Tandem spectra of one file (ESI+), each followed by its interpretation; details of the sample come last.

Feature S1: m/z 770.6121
{752.6430, 7}|{752.6013, 100} [C44H82NO8+ (loss of H2O)]|{681.6560, 7}|{590.5492, 67} [C38H72NO3+]|{574.5800, 7}|{574.5438, 9} [C34H72NO5+]|{572.5473, 39}|{572.5236, 19} [C34H70NO5+]|{560.5641, 4}|{560.5273, 6} [C33H70NO5+]|{310.3134, 2}|{262.2505, 46} [C18H32N+]|{175.1411, 2}|{151.0601, 13} [C5H11O5+]|{110.0365, 1}
ID: Likely formula C44H83NO9 ([M+H]+, ion C44H84NO9+). Likely class: Sphingolipids. Confidence 0.87. tR 11.5 min.

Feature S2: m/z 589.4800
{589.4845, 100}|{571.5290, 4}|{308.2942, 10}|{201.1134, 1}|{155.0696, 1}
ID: Ion formula C35H66NaO5+; adduct and structure open. This ion alone may not settle the call. tR 11.5 min.

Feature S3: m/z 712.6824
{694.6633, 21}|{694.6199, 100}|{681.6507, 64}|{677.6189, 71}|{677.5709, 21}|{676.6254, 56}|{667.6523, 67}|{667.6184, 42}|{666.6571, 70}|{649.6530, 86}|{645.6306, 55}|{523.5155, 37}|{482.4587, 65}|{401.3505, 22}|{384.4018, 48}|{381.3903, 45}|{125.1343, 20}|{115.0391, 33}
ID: Small ions: 115.0391 C5H7O3+. tR 11.5 min.

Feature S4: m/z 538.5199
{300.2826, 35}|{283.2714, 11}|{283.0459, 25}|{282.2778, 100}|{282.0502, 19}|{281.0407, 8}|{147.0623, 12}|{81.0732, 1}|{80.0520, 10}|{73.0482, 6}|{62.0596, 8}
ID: Ion formula C34H68NO3+; adduct and structure open. This scan alone may not settle the call. tR 11.7 min.

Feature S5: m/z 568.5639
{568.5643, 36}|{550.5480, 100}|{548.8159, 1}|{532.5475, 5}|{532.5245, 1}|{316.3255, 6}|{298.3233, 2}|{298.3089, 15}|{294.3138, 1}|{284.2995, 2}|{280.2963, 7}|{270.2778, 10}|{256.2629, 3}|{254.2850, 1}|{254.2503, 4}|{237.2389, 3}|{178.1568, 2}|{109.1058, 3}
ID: Tentative composition C36H74NO3+. This scan alone may not settle the call. tR 11.8 min.

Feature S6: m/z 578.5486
{578.5403, 47}|{560.5412, 89} [C37H70NO2+ (loss of H2O)]|{560.5148, 81}|{559.4941, 23}|{542.5341, 15} [C37H68NO+ (loss of 2 H2O)]|{366.3642, 25}|{308.2960, 11} [C20H38NO+]|{290.2863, 100} [C20H36N+]|{273.2660, 16}|{270.2803, 48} [C17H36NO+]
ID: Likely formula C37H71NO3 ([M+H]+, ion C37H72NO3+). This scan alone may not settle the call. Confidence 0.87. tR 11.5 min.

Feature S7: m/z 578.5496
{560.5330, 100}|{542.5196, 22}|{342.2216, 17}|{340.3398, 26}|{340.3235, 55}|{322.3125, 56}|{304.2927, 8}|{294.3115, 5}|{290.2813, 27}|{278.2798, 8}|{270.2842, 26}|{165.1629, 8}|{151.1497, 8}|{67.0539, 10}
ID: Tentative composition C37H72NO3+. This scan alone may not settle the call. tR 11.6 min.

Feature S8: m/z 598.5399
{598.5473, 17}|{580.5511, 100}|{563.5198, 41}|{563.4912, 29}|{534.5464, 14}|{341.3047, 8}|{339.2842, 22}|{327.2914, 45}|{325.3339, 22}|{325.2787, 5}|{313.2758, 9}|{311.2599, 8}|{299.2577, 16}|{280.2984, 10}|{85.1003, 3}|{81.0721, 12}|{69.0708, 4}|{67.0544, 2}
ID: Ion formula C36H72NO5+; adduct and structure open. This scan alone may not settle the call. tR 11.6 min.

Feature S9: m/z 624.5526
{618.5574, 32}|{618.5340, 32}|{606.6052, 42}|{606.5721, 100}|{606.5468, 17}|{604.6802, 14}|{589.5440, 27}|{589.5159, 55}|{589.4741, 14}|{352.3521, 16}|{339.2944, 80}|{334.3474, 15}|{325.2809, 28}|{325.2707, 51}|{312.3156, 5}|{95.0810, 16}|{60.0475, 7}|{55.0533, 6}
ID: Tentative composition C38H74NO5+. tR 11.6 min.

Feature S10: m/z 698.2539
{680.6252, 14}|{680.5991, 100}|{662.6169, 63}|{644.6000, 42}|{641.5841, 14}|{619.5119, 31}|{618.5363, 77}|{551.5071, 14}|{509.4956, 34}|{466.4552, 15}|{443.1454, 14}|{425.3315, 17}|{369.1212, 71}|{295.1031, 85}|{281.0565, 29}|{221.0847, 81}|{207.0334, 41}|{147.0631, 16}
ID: Reads as siloxane background ion. This scan alone may not settle the call. Confidence 0.93. tR 11.8 min.

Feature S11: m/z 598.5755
{598.5767, 47} [C37H76NO4+ (precursor)]|{581.5689, 1}|{580.5689, 100} [C37H74NO3+ (loss of H2O)]|{580.5017, 2}|{580.4402, 4}|{562.5836, 3}|{562.5582, 3}|{539.5378, 5} [C35H71O3+ (loss of C2H5NO)]|{300.2930, 7}|{298.3098, 15} [C19H40NO+]|{280.3000, 12} [C19H38N+]|{268.2976, 4}|{147.0825, 1}|{97.1014, 1}|{95.0865, 1}|{83.0911, 1}|{81.0748, 2}|{71.0875, 1}
ID: A weak lead: Cer 37:0;O3, C37H75NO4, [M+H]+. Confidence 0.60. tR 11.5 min.

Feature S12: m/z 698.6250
{698.6293, 23} [C42H84NO6+ (precursor)]|{681.6345, 15}|{681.5803, 7}|{680.6174, 100} [C42H82NO5+ (loss of H2O)]|{662.6342, 24}|{662.6052, 65} [C42H80NO4+ (loss of 2 H2O)]|{662.5684, 6}|{630.5504, 15}|{630.5273, 7}|{619.5194, 47}|{619.4883, 16}|{618.5392, 32}|{509.4886, 11} [C33H65O3+]|{425.3274, 12}|{416.3851, 29}|{401.3631, 10} [C24H49O4+]|{384.3821, 10} [C24H50NO2+]|{374.3398, 7} [C25H44NO+]
ID: Tentative composition C42H84NO6+. This scan alone may not settle the call. Confidence 0.79. tR 11.7 min.

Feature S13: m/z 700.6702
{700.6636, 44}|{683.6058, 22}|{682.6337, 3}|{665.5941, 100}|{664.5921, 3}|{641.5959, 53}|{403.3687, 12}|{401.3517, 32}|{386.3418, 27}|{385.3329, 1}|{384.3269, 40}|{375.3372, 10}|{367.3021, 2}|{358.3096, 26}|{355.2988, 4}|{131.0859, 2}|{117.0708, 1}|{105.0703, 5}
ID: Losses from the precursor: C3H9N to 641.5959. Small ions: 105.0703 C8H9+. tR 11.8 min.

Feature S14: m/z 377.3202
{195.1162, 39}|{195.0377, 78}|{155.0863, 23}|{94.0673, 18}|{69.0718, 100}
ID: Tentative composition C28H41+. This scan alone may not settle the call. tR 11.4 min.

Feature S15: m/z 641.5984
{641.5956, 85} [C42H77N2O2+ (precursor)]|{623.6017, 3}|{557.2416, 2}|{403.3892, 4}|{403.3614, 38}|{387.3505, 3}|{386.3407, 100} [C26H44NO+]|{375.3337, 34} [C24H43N2O+]|{360.3325, 5}|{358.3068, 95}|{195.0325, 2}|{122.0963, 3}|{111.1135, 1}|{105.0695, 30} [C8H9+]|{97.1030, 1}
ID: Likely formula C42H76N2O2 ([M+H]+, ion C42H77N2O2+). Confidence 0.88. tR 11.8 min.
Structure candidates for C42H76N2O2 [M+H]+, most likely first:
CCCCCCCCCCCCCCCCCC(=O)NCc1cccc(CNC(=O)CCCCCCCCCCCCCCC)c1 (in silico), p=0.21
none of these, p=0.79

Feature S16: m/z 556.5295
{556.5308, 28} [C34H70NO4+ (precursor)]|{538.5172, 100} [C34H68NO3+ (loss of H2O)]|{520.5184, 1}|{520.5008, 5}|{312.3280, 1}|{284.2968, 21} [C18H38NO+]|{272.2635, 1}|{272.2541, 4}|{266.2824, 20} [C18H36N+]|{254.2823, 6} [C17H36N+]|{111.1150, 3}|{111.0783, 2}|{109.1045, 1}|{97.1024, 1}|{95.0847, 2}|{83.0856, 2}|{81.0704, 3}|{60.0489, 2}
ID: Probably Cer 34:0;O3, C34H69NO4, as [M+H]+. Confidence 0.89. tR 11.4 min.

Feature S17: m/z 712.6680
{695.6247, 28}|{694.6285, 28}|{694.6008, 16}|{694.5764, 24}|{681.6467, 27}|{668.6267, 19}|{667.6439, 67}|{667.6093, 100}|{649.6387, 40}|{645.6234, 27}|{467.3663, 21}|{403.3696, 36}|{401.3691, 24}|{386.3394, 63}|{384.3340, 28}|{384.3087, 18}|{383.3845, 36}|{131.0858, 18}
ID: Losses from the precursor: CH3NO to 667.6439, C2H7N to 667.6093. Small ions: 131.0858 C10H11+. tR 11.7 min.

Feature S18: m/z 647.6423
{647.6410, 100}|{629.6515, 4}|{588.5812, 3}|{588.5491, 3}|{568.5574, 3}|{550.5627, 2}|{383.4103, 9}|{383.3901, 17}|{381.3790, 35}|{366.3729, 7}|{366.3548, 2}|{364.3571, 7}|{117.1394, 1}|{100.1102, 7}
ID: Tentative composition C42H83N2O2+. This scan alone may not settle the call. tR 11.8 min.

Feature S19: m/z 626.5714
{626.5712, 87} [C38H76NO5+ (precursor)]|{609.5721, 5}|{609.4814, 10}|{608.5615, 100} [C38H74NO4+ (loss of H2O)]|{591.5579, 7}|{590.5483, 10} [C38H72NO3+ (loss of 2 H2O)]|{590.5277, 8}|{400.3380, 5}|{341.3087, 5}|{298.2837, 7}|{283.2598, 5}|{280.2658, 13} [C18H34NO+]|{268.2640, 4} [C17H34NO+]|{263.2361, 5} [C18H31O+]|{262.2525, 13} [C18H32N+]|{250.2520, 10} [C17H32N+]|{195.0341, 7}|{109.1034, 5}
ID: A weak lead: Cer 38:1;O4, C38H75NO5, [M+H]+. Confidence 0.50. tR 11.6 min.

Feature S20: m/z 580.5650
{580.5591, 30}|{563.5522, 1}|{562.5505, 100} [C37H72NO2+ (loss of H2O)]|{562.5082, 4}|{544.5427, 9} [C37H70NO+ (loss of 2 H2O)]|{342.3315, 5}|{338.3370, 1}|{324.3251, 21} [C21H42NO+]|{320.3347, 2}|{306.3108, 15}|{256.2626, 13} [C16H34NO+]|{242.2382, 1}|{135.1172, 1}|{109.1002, 1}|{95.0857, 2}|{83.0854, 1}|{81.0703, 1}|{67.0543, 1}
ID: A weak lead: Cer 37:1;O2, C37H73NO3, [M+H]+. Confidence 0.54. tR 11.8 min.

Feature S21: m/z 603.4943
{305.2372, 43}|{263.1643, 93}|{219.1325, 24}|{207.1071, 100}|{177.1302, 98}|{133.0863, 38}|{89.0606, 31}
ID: Tentative composition C38H67O5+. This scan alone may not settle the call. tR 11.6 min.

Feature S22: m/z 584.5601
{584.5587, 65} [C36H74NO4+ (precursor)]|{566.5461, 100} [C36H72NO3+ (loss of H2O)]|{549.4875, 19}|{549.4669, 3}|{548.5414, 12} [C36H70NO2+ (loss of 2 H2O)]|{409.3842, 3}|{327.2933, 4}|{318.3000, 4}|{313.2722, 20} [C19H37O3+]|{311.2552, 14} [C19H35O3+]|{300.2896, 9} [C18H38NO2+]|{299.2646, 3}|{285.2903, 5}|{284.2939, 8} [C18H38NO+]|{282.2824, 10}|{265.2530, 4} [C18H33O+]|{264.2681, 6} [C18H34N+]|{95.0864, 3}
ID: Likely formula C36H73NO4 ([M+H]+, ion C36H74NO4+). Likely class: Sphingolipids. Confidence 0.98. tR 11.6 min.

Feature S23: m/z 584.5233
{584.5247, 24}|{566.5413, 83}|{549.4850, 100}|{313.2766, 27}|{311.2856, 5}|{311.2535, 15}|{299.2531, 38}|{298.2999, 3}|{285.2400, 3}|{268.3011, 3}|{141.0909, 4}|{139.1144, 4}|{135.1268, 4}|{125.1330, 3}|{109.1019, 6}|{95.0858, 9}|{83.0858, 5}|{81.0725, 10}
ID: Ion formula C35H70NO5+; adduct and structure open. tR 11.4 min.

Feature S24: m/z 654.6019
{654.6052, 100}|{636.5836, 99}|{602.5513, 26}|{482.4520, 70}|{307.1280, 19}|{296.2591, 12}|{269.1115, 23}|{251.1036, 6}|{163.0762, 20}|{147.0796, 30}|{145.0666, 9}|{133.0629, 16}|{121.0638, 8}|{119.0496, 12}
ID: Tentative composition C40H80NO5+. This scan alone may not settle the call. tR 11.8 min.

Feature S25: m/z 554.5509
{554.5439, 29}|{536.5358, 32} [C35H70NO2+ (loss of H2O)]|{536.5048, 6}|{492.2210, 2}|{330.3438, 1}|{330.3323, 2}|{326.3062, 3}|{298.2739, 100} [C18H36NO2+]|{282.2824, 2}|{145.0641, 1}|{121.0662, 1}|{108.0551, 1}|{80.0522, 3}|{74.0641, 2}
ID: A weak lead: Cer 35:0;O2, C35H71NO3, [M+H]+. Confidence 0.50. tR 11.9 min.

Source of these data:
Source given for the study: unidentified soil organisms
Acquired on: TripleTOF 5600
Sample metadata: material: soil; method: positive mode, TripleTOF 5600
Data set: Nitrogen deposition soil samples
Accession: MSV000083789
